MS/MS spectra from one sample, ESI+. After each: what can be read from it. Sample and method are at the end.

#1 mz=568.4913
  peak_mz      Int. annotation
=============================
  76.0396     100.0 C2H6NO2+
  81.0700      11.3   C6H9+
  83.0857      10.7  C6H11+
  95.0854      12.6  C7H11+
  97.1011      12.7  C7H13+
 121.1006      12.6  C9H13+
 135.1160      11.8 C10H15+
 233.2248      10.9
 251.2351      11.1
 326.2670      26.2
-> [M+H]+ of C34H65NO5; a weak lead is CC(C)CCCCCCCCCCCC(=O)OC(CCCCCCCCCCCC(C)C)CC(=O)NCC(=O)O or something close to it. Class: Carboxylic acids and derivatives. tR 22.4 min.
Chance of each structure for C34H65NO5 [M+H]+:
0.53 CC(C)CCCCCCCCCCCC(=O)OC(CCCCCCCCCCCC(C)C)CC(=O)NCC(=O)O
0.47 something else

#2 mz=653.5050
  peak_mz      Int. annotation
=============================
  66.8867      24.0
  97.1010      19.2  C7H13+
 106.0496      50.6 C3H8NO3+
 115.0866      27.4 C5H11N2O+
 145.0601     100.0 C5H9N2O3+
 237.2206      36.3 C16H29O+
 280.2629      41.2 C18H34NO+
 308.2559      21.2
 313.2361      27.1 C18H33O4+
 314.2401      33.3
-> C37H69N2O7+; most likely C37H68N2O7 as [M+H]+. No structure assigned. Class: Carboxylic acids and derivatives. tR 22.5 min.
Chance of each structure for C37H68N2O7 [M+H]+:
0.20 CC(C)CCCCCCCC=CCCC(=O)OC(CCCCCCCCCCCC(C)C)CC(=O)NCC(=O)NC(CO)C(=O)O
0.16 CCCCCCC=CCCCCCCCC(=O)OC(CCCCCCCC)CCCCCCC(=O)NCC(=O)NC(CO)C(=O)O
0.64 something else

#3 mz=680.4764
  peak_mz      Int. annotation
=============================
  57.0705       5.7   C4H9+
  95.0852       4.8  C7H11+
 184.0721       8.8 C5H15NO4P+
 327.2509      14.4
 341.2658       7.0
 439.2005       6.8
 495.2637     100.0 C30H40O4P+
 512.2471      25.6
 551.3261      72.3 C34H48O4P+
 607.3871      21.5
-> [M+NH4]+ of C42H63O4P; a weak lead is Tris(2,4-di-tert-butylphenyl)phosphate, CC(C)(C)c1ccc(OP(=O)(Oc2ccc(C(C)(C)C)cc2C(C)(C)C)Oc2ccc(C(C)(C)C)cc2C(C)(C)C)c(C(C)(C)C)c1 or something close to it. tR 22.6 min.
Chance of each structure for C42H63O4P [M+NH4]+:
0.35 Tris(2,4-di-tert-butylphenyl)phosphate, CC(C)(C)c1ccc(OP(=O)(Oc2ccc(C(C)(C)C)cc2C(C)(C)C)Oc2ccc(C(C)(C)C)cc2C(C)(C)C)c(C(C)(C)C)c1
0.04 tris(3,5-ditert-butylphenyl) phosphate, CC(C)(C)c1cc(OP(=O)(Oc2cc(C(C)(C)C)cc(C(C)(C)C)c2)Oc2cc(C(C)(C)C)cc(C(C)(C)C)c2)cc(C(C)(C)C)c1
0.61 something else

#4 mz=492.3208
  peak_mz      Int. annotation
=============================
  67.9153       2.9
  74.0967       4.0
 251.0452       2.0
 307.1080      29.9 C16H20O4P+
 363.1703     100.0 C20H28O4P+
 419.2326      15.8 C24H36O4P+ (C4H11N lost)
-> Tentative composition C28H47NO4P+. tR 22.7 min.
Chance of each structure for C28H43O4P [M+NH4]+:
0.13 bis(2,4-ditert-butylphenyl) hydrogen phosphate, CC(C)(C)c1ccc(OP(=O)(O)Oc2ccc(C(C)(C)C)cc2C(C)(C)C)c(C(C)(C)C)c1
0.05 bis(2,6-ditert-butylphenyl) hydrogen phosphate, CC(C)(C)c1cccc(C(C)(C)C)c1OP(=O)(O)Oc1c(C(C)(C)C)cccc1C(C)(C)C
0.82 something else

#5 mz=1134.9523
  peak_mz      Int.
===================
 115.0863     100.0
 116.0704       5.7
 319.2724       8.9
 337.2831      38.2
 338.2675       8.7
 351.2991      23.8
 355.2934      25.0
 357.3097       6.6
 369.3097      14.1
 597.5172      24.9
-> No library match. No confident formula. Small ions: 116.0704 C5H10NO2+, 115.0863 C5H11N2O+. tR 22.7 min.

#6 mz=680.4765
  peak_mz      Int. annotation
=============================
  66.9826      28.7
  95.0853       6.4  C7H11+
 184.0729      10.9 C5H15NO4P+
 327.2518      29.0
 341.2672       9.4
 439.1971       8.4
 495.2638     100.0 C30H40O4P+
 512.2456      32.0
 551.3284      73.4 C34H48O4P+
 607.3863      23.9
-> [M+NH4]+ of C42H63O4P; a weak lead is Tris(2,4-di-tert-butylphenyl)phosphate, CC(C)(C)c1ccc(OP(=O)(Oc2ccc(C(C)(C)C)cc2C(C)(C)C)Oc2ccc(C(C)(C)C)cc2C(C)(C)C)c(C(C)(C)C)c1 or something close to it. tR 22.4 min.
Chance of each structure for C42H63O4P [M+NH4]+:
0.35 Tris(2,4-di-tert-butylphenyl)phosphate, CC(C)(C)c1ccc(OP(=O)(Oc2ccc(C(C)(C)C)cc2C(C)(C)C)Oc2ccc(C(C)(C)C)cc2C(C)(C)C)c(C(C)(C)C)c1
0.04 tris(3,5-ditert-butylphenyl) phosphate, CC(C)(C)c1cc(OP(=O)(Oc2cc(C(C)(C)C)cc(C(C)(C)C)c2)Oc2cc(C(C)(C)C)cc(C(C)(C)C)c2)cc(C(C)(C)C)c1
0.61 something else

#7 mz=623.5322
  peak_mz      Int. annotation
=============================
  70.0654      28.1  C4H8N+
  95.0855       3.4
 115.0863     100.0 C5H11N2O+
 116.0702       7.2 C5H10NO2+
 133.0962       3.9
 345.2880       8.1
 357.3095       4.3 C20H41N2O3+
 363.2987      18.9 C22H39N2O2+
 364.2823       8.4
 381.3097      10.2 C22H41N2O3+
-> C37H71N2O5+; most likely C37H70N2O5 as [M+H]+. No structure assigned. Class: Carboxylic acids and derivatives. tR 22.6 min.
Chance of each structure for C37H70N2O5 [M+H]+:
0.16 CCCCCCCC=CC(CCCCCCC(=O)NC(CCCN)C(=O)O)OC(=O)CCCCCCCCCCCCCC
0.06 CCCCCCC=CCCCCCCCC(=O)OC(CCCCCCCC)CCCCCCC(=O)NC(CCCN)C(=O)O
0.05 CCCCCCCCC=CCCCC(CCCCCCCC(=O)NC(CCCN)C(=O)O)OC(=O)CCCCCCCCC
0.73 something else

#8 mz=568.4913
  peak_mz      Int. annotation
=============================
  76.0396     100.0 C2H6NO2+
  81.0701       9.9   C6H9+
  83.0857      11.2  C6H11+
  95.0857      11.3  C7H11+
  97.1012      13.1  C7H13+
 121.1011      12.0  C9H13+
 233.2243       9.7
 251.2357      10.8 C17H31O+
 312.2515       9.8
 326.2671      24.5 C19H36NO3+
-> [M+H]+ of C34H65NO5; a weak lead is CC(C)CCCCCCCCCCCC(=O)OC(CCCCCCCCCCCC(C)C)CC(=O)NCC(=O)O or something close to it. Class: Carboxylic acids and derivatives. tR 22.6 min.
Chance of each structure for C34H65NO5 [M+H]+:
0.29 CC(C)CCCCCCCCCCCC(=O)OC(CCCCCCCCCCCC(C)C)CC(=O)NCC(=O)O
0.71 something else

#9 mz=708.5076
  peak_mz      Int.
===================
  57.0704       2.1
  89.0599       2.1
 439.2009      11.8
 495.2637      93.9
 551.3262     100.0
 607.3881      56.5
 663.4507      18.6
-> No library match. Formula candidates: C44H71NO4P+ (score 0.10, explains 97%). Neutral losses: C2H7N to 663.4507. tR 22.6 min.

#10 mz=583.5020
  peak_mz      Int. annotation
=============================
  70.0655      29.6  C4H8N+
  76.0396      23.0 C2H6NO2+
 115.0864     100.0 C5H11N2O+
 116.0704      10.0 C5H10NO2+
 223.2047       8.7 C15H27O+
 298.2372      13.3 C17H32NO3+
 319.2711       8.6
 337.2832      22.5 C20H37N2O2+
 338.2652       7.6
 355.2948       8.4 C20H39N2O3+
-> C34H67N2O5+; most likely C34H66N2O5 as [M+H]+. No structure assigned. Class: Carboxylic acids and derivatives. tR 22.5 min.
Chance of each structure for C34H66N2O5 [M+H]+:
0.08 CCCCCCCCCCCCCC(=O)OC(CCCCCCCCCCCC)CC(=O)NC(CCCN)C(=O)O (in silico)
0.04 5-amino-2-(8-tridecanoyloxyhexadecanoylamino)pentanoic acid, CCCCCCCCCCCCC(=O)OC(CCCCCCCC)CCCCCCC(=O)NC(CCCN)C(=O)O
0.04 5-amino-2-(9-dodecanoyloxyheptadecanoylamino)pentanoic acid, CCCCCCCCCCCC(=O)OC(CCCCCCCC)CCCCCCCC(=O)NC(CCCN)C(=O)O
0.84 something else

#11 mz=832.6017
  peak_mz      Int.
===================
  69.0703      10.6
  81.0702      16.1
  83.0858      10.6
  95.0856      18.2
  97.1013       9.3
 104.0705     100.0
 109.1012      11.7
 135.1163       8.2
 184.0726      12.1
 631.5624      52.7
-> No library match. No confident formula. Small ions: 135.1163 C10H15+, 109.1012 C8H13+, 104.0705 C4H10NO2+, 97.1013 C7H13+, 95.0856 C7H11+, 83.0858 C6H11+, 81.0702 C6H9+, 69.0703 C5H9+. tR 22.7 min.

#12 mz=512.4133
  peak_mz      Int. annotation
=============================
  57.0705      31.1   C4H9+
  71.0859      37.8  C5H11+
  73.0651       6.1  C4H9O+
  74.0967       7.4
  83.0857       7.7  C6H11+
  89.0598     100.0 C4H9O2+
 101.0961      19.1 C6H13O+
 133.0854      34.0 C6H13O3+
 145.1216      19.0 C8H17O2+
 177.1114      10.2 C8H17O4+
-> [M+NH4]+ of C26H54O8; probably Dodecylheptaglycol, CCCCCCCCCCCCOCCOCCOCCOCCOCCOCCOCCO or a near isomer. Class: Organooxygen compounds. tR 22.4 min.
Chance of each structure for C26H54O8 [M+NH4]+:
0.70 Dodecylheptaglycol, CCCCCCCCCCCCOCCOCCOCCOCCOCCOCCOCCO
0.30 something else

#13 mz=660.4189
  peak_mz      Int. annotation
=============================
  67.0546      30.6   C5H7+
  81.0700      57.8   C6H9+
  85.0649      27.2  C5H9O+
  95.0856      56.9  C7H11+
 135.1164      28.0 C10H15+
 163.1113      26.8 C11H15O+
 184.0726      58.9 C5H15NO4P+
 257.1739      41.7 C14H25O4+
 339.2872      27.4
 519.3958     100.0 C32H56O3P+
-> Tentative composition C34H63NO9P+. tR 22.6 min.

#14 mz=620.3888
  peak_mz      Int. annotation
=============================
  74.0968      74.6 C4H12N+
  95.0855      18.5  C7H11+
 109.1010      39.0  C8H13+
 110.0711      76.0
 137.0680      19.2
 156.0762      59.7
 184.0725     100.0 C5H15NO4P+
 378.2738      20.7
 392.2891      20.2
 479.3640      59.0 C29H52O3P+
-> Tentative composition C31H59NO9P+. tR 22.7 min.

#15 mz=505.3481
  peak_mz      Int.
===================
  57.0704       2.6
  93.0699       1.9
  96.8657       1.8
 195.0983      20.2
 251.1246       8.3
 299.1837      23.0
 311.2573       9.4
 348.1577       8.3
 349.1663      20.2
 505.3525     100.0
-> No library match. No confident formula. Small ions: 93.0699 C7H9+, 57.0704 C4H9+. tR 22.6 min.

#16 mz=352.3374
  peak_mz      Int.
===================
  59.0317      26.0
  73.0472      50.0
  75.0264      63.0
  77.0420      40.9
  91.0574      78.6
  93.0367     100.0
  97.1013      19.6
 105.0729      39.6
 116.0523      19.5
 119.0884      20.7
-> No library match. No confident formula. Small ions: 97.1013 C7H13+. tR 22.7 min.

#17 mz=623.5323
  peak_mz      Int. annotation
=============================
  70.0655      29.3  C4H8N+
  95.0857       3.7
 109.1010       3.7
 115.0863     100.0 C5H11N2O+
 116.0703       6.9 C5H10NO2+
 345.2882       9.6
 357.3093       4.7 C20H41N2O3+
 363.2988      20.8 C22H39N2O2+
 364.2827       9.0 C22H38NO3+
 381.3094      12.2 C22H41N2O3+
-> C37H71N2O5+; most likely C37H70N2O5 as [M+H]+. No structure assigned. tR 22.5 min.
Chance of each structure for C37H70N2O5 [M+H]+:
0.16 CCCCCCCC=CC(CCCCCCC(=O)NC(CCCN)C(=O)O)OC(=O)CCCCCCCCCCCCCC
0.06 CCCCCCC=CCCCCCCCC(=O)OC(CCCCCCCC)CCCCCCC(=O)NC(CCCN)C(=O)O
0.05 CCCCCCCCC=CCCCC(CCCCCCCC(=O)NC(CCCN)C(=O)O)OC(=O)CCCCCCCCC
0.73 something else

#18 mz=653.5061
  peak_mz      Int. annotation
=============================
 106.0496      56.8 C3H8NO3+
 115.0863      26.0 C5H11N2O+
 145.0601     100.0 C5H9N2O3+
 233.2258      19.2 C17H29+
 237.2203      42.7 C16H29O+
 266.2463      19.5
 280.2620      36.1 C18H34NO+
 308.2567      23.6 C19H34NO2+
 313.2364      16.4 C18H33O4+
 314.2397      19.7
-> C37H69N2O7+; most likely C37H68N2O7 as [M+H]+. No structure assigned. Class: Carboxylic acids and derivatives. tR 22.7 min.
Chance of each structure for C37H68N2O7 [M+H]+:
0.20 CC(C)CCCCCCCC=CCCC(=O)OC(CCCCCCCCCCCC(C)C)CC(=O)NCC(=O)NC(CO)C(=O)O
0.16 CCCCCCC=CCCCCCCCC(=O)OC(CCCCCCCC)CCCCCCC(=O)NCC(=O)NC(CO)C(=O)O
0.64 something else

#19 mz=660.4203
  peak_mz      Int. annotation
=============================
  67.0547      26.6   C5H7+
  81.0699      52.3   C6H9+
  83.0857      23.8  C6H11+
  95.0857      45.3  C7H11+
  97.0648      30.1  C6H9O+
 109.1013      36.6  C8H13+
 184.0724      60.4 C5H15NO4P+
 257.1737      56.4 C14H25O4+
 339.2875      29.0 C21H39O3+
 519.3975     100.0
-> Tentative composition C34H63NO9P+. tR 22.4 min.

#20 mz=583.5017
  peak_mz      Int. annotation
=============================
  70.0655      28.3  C4H8N+
  76.0396      17.7 C2H6NO2+
 115.0864     100.0 C5H11N2O+
 116.0702       7.1 C5H10NO2+
 129.1019       6.2 C6H13N2O+
 298.2355      10.3
 319.2727      10.4 C20H35N2O+
 337.2833      23.6 C20H37N2O2+
 338.2664       8.4
 355.2940      10.7 C20H39N2O3+
-> C34H67N2O5+; most likely C34H66N2O5 as [M+H]+. No structure assigned. Class: Carboxylic acids and derivatives. tR 22.7 min.
Chance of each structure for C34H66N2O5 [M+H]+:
0.08 CCCCCCCCCCCCCC(=O)OC(CCCCCCCCCCCC)CC(=O)NC(CCCN)C(=O)O (in silico)
0.04 5-amino-2-(8-tridecanoyloxyhexadecanoylamino)pentanoic acid, CCCCCCCCCCCCC(=O)OC(CCCCCCCC)CCCCCCC(=O)NC(CCCN)C(=O)O
0.04 5-amino-2-(9-dodecanoyloxyheptadecanoylamino)pentanoic acid, CCCCCCCCCCCC(=O)OC(CCCCCCCC)CCCCCCCC(=O)NC(CCCN)C(=O)O
0.84 something else

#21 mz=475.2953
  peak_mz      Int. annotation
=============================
  57.0701       7.0   C4H9+
 251.0452      24.2
 307.1078      82.8 C16H20O4P+
 363.1701     100.0 C20H28O4P+
-> Tentatively bis(2,4-ditert-butylphenyl) hydrogen phosphate, CC(C)(C)c1ccc(OP(=O)(O)Oc2ccc(C(C)(C)C)cc2C(C)(C)C)c(C(C)(C)C)c1 (C28H43O4P, [M+H]+). tR 22.7 min.
Chance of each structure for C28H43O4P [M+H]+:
0.59 bis(2,4-ditert-butylphenyl) hydrogen phosphate, CC(C)(C)c1ccc(OP(=O)(O)Oc2ccc(C(C)(C)C)cc2C(C)(C)C)c(C(C)(C)C)c1
0.41 something else

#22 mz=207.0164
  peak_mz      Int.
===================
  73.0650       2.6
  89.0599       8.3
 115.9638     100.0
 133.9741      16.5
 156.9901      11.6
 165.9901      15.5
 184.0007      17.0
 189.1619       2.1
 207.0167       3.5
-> Reads as inorganic or metal-containing ion. tR 22.7 min.

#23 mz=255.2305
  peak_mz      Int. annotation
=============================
  57.0704      31.9   C4H9+
  69.0702      21.0   C5H9+
  71.0858      27.7  C5H11+
  81.0701      21.8   C6H9+
  83.0855      31.5  C6H11+
  95.0856      21.5  C7H11+
  97.1013      32.5  C7H13+
  98.9841     100.0
 109.1011      21.4  C8H13+
 121.1012      22.6  C9H13+
-> Composition C16H31O2+; not identified further. tR 22.5 min.

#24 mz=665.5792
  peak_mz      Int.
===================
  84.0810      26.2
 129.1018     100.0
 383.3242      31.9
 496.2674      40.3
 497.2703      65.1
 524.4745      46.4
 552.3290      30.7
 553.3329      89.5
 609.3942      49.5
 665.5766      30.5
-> Composition C40H77N2O5+; not identified further. This scan alone may not settle the call. tR 22.6 min.

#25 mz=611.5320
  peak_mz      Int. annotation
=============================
  84.0809      90.1 C5H10N+
 129.1018     100.0 C6H13N2O+
 130.0858      17.2 C6H12NO2+
 145.0601      20.4 C5H9N2O3+
 147.1121      21.4 C6H15N2O2+
 223.2049      19.1 C15H27O+
 369.3094      24.7 C21H41N2O3+
 383.3250      29.0 C22H43N2O3+
 401.3363      14.0 C22H45N2O4+
 611.5328      13.5 C36H71N2O5+ precursor
-> [M+H]+ of C36H70N2O5; a weak lead is 5-amino-2-(9-undecanoyloxyicosanoylamino)pentanoic acid, CCCCCCCCCCCC(CCCCCCCC(=O)NC(CCCN)C(=O)O)OC(=O)CCCCCCCCCC or something close to it. Class: Carboxylic acids and derivatives. tR 22.4 min.

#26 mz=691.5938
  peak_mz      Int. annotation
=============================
  81.0701      19.6   C6H9+
  83.0857      16.0  C6H11+
  84.0809      23.4 C5H10N+
  95.0855      19.1  C7H11+
 109.1010      13.8  C8H13+
 129.1017     100.0 C6H13N2O+
 391.3299      20.4 C24H43N2O2+
 409.3405      38.9 C24H45N2O3+
 550.4888      80.6
 691.5948      18.6 C42H79N2O5+ precursor
-> Tentative composition C42H79N2O5+. tR 22.7 min.

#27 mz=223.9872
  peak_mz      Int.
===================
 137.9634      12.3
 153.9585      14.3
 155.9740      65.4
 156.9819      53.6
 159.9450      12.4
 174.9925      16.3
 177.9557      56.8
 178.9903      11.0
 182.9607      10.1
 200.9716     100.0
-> Reads as inorganic or metal-containing ion. tR 22.5 min.

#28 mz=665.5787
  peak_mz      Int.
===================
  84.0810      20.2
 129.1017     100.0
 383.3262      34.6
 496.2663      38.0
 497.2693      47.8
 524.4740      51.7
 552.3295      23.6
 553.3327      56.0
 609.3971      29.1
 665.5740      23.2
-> Composition C40H77N2O5+; not identified further. This scan alone may not settle the call. Much of the strong signal is not assigned to this ion. tR 22.4 min.

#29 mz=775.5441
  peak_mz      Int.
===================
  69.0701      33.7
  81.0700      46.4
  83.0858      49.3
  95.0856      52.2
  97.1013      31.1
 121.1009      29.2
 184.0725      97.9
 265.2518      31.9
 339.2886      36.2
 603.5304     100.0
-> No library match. No confident formula. Small ions: 121.1009 C9H13+, 97.1013 C7H13+, 95.0856 C7H11+, 83.0858 C6H11+, 81.0700 C6H9+, 69.0701 C5H9+. tR 22.7 min.

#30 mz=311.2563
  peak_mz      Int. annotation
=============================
  57.0704      36.0   C4H9+
  67.0545      31.7   C5H7+
  69.0702      64.0   C5H9+
  81.0701      53.4   C6H9+
  83.0857      55.5  C6H11+
  95.0854      47.2  C7H11+
  97.1011      33.1  C7H13+
 121.1008      40.9  C9H13+
 135.1161      30.5 C10H15+
 311.2580     100.0 C19H35O3+ precursor
-> A weak lead: MG 16:1, C19H36O4, [M+H-H2O]+. tR 22.5 min.

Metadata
Sample origin: Maribacter dokdonensis
Acquired on: Q Exactive Plus
Preparation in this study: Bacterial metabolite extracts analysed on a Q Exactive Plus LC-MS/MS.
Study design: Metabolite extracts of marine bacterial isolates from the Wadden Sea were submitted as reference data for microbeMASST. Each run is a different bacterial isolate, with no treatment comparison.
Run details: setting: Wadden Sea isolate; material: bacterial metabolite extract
Data set: microbeMASST submission MPI Bremen
